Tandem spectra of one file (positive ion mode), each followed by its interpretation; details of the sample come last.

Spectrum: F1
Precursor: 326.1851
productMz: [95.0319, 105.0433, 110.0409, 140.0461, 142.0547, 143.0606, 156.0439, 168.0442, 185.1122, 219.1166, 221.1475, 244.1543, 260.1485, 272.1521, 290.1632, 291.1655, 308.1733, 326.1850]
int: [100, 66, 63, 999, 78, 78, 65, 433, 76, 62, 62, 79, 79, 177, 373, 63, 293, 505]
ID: Losses from the precursor: H2O to 308.1733, 2 H2O to 290.1632, 3 H2O to 272.1521. Low-mass fragments fit 143.0606 C9H7N2+. tR 1.6 min.

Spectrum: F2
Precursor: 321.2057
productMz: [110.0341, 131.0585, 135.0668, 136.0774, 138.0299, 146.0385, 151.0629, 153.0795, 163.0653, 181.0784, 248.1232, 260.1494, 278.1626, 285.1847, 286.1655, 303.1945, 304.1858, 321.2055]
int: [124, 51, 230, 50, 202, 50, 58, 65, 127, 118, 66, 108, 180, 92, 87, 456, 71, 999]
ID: Ion formula probably C19H29O4+. This spectrum alone may not be enough to confirm it. tR 1.1 min.

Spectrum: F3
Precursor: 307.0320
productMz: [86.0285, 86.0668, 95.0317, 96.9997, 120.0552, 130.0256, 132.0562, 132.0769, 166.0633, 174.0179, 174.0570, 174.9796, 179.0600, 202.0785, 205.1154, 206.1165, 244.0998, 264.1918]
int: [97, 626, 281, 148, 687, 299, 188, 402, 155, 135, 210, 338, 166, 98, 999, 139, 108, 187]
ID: Low-mass fragments fit 120.0552 C6H6N3+. tR 0.4 min.

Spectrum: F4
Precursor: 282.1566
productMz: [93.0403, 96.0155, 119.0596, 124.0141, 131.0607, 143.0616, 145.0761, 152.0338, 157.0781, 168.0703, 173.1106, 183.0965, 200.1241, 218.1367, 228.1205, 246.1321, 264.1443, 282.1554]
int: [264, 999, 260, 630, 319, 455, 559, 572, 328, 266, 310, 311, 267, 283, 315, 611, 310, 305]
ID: Losses from the precursor: H2O to 264.1443. Low-mass fragments fit 119.0596 C7H7N2+. tR 1.6 min.

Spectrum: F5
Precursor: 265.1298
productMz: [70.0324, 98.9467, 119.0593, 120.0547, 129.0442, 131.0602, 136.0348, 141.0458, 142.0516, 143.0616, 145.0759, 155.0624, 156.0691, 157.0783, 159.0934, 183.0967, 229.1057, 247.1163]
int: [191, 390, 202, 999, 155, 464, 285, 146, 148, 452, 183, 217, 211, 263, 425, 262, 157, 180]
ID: Low-mass fragments fit 129.0442 C8H5N2+. tR 1.3 min.

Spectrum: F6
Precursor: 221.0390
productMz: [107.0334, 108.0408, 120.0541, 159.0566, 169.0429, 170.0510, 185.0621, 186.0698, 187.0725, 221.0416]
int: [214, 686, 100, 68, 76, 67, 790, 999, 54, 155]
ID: Losses from the precursor: HCl to 185.0621. Low-mass fragments fit 107.0334 C3H7O4+. tR 1.0 min.

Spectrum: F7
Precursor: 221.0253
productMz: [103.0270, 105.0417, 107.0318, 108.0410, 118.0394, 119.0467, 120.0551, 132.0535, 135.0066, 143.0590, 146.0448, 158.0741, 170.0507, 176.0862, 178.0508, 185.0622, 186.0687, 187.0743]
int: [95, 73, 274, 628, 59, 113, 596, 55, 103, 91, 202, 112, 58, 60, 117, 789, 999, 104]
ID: Low-mass fragments fit 118.0394 C6H4N3+. tR 0.8 min.

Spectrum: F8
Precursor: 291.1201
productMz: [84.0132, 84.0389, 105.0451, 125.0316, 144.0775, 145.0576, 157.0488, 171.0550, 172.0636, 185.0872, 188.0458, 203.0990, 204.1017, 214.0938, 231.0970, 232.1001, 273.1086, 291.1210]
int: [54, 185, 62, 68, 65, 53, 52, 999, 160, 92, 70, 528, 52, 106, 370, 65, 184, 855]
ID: Losses from the precursor: H2O to 273.1086. Low-mass fragments fit 105.0451 C6H5N2+. tR 1.9 min.

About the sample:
Species named by the depositors: Several mushrooms species
MS platform: impact HD
Extract: methanol
Material: mushroom fruiting body tissue
Setting: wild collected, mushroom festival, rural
Project: Mount Pisgah Mushrooms 2019 Samples
